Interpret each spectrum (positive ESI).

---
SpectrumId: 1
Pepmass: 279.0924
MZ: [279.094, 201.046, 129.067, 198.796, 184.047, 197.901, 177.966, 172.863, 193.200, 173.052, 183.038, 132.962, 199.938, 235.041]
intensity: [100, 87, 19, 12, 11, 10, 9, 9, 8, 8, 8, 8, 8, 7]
ion: ["precursor", "C12H10OP+ (C6H6 lost)", null, null, null, null, null, null, null, null, null, null, null, null]
Tentatively Triphenylphosphine oxide, O=P(c1ccccc1)(c1ccccc1)c1ccccc1 (C18H15OP, [M+H]+). Class: Benzene and substituted derivatives. Confidence 0.62. tR 3.2 min. CE 15.
Candidates for C18H15OP [M+H]+, with the chance of each: Triphenylphosphine oxide, O=P(c1ccccc1)(c1ccccc1)c1ccccc1: 0.62; 2-diphenylphosphanylphenol, Oc1ccccc1P(c1ccccc1)c1ccccc1: 0.03; other: 0.35

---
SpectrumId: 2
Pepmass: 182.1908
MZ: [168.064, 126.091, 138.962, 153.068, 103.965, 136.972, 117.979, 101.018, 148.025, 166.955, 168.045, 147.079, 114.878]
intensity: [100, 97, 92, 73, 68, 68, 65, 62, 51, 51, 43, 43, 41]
Tentative composition C12H24N+. This scan alone may not settle the call. Some main peaks are unassigned, so the spectrum may be mixed. The spectrum may be mixed. tR 3.6 min. CE 15.

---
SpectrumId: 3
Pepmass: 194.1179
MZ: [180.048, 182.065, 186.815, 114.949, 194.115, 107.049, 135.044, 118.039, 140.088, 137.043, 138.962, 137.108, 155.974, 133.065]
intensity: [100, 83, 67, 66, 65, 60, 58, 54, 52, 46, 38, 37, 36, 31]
Mass differences fit 3 H2O to 140.088. No formula scored well. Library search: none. tR 3.8 min. CE 15.

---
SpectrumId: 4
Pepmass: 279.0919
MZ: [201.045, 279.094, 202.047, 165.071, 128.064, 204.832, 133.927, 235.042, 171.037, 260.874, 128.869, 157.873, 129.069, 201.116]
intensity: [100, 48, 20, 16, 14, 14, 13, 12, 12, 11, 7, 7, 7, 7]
Ion formula C18H16OP+; adduct and structure open. tR 3.8 min. CE 15.

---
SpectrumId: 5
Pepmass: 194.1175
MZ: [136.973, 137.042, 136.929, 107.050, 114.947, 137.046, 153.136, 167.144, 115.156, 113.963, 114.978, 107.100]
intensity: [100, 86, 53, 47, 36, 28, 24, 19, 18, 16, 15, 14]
No formula scored well. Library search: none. tR 4.1 min. CE 15.

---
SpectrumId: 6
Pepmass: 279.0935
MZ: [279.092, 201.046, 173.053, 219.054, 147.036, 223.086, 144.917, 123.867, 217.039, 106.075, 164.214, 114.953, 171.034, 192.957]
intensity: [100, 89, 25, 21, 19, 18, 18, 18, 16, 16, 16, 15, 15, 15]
Tentatively Triphenylphosphine oxide, O=P(c1ccccc1)(c1ccccc1)c1ccccc1 (C18H15OP, [M+H]+). Some main peaks are unassigned, so the spectrum may be mixed. tR 4.1 min. CE 15.

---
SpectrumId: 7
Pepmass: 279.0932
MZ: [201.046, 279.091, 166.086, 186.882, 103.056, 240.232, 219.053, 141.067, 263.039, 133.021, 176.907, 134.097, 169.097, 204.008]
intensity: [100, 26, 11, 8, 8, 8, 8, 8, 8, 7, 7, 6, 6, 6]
ion: ["C12H10OP+ (C6H6 lost)", "precursor", null, null, null, null, null, null, null, null, null, null, null, null]
Tentatively Triphenylphosphine oxide, O=P(c1ccccc1)(c1ccccc1)c1ccccc1 (C18H15OP, [M+H]+). Class: Benzene and substituted derivatives. Confidence 0.62. tR 4.4 min. CE 15.
Candidates for C18H15OP [M+H]+, with the chance of each: Triphenylphosphine oxide, O=P(c1ccccc1)(c1ccccc1)c1ccccc1: 0.62; 2-diphenylphosphanylphenol, Oc1ccccc1P(c1ccccc1)c1ccccc1: 0.05; other: 0.33

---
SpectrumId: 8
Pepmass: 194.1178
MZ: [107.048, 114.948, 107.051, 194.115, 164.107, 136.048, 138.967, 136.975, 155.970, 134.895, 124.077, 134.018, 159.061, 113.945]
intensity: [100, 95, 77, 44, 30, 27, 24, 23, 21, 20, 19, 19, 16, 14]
Tentative composition C11H16NO2+. This spectrum alone may not be enough to confirm it. Some main peaks are unassigned, so the spectrum may be mixed. tR 4.4 min. CE 15.

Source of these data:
Acquired on: Waters SYNAPT G2-S
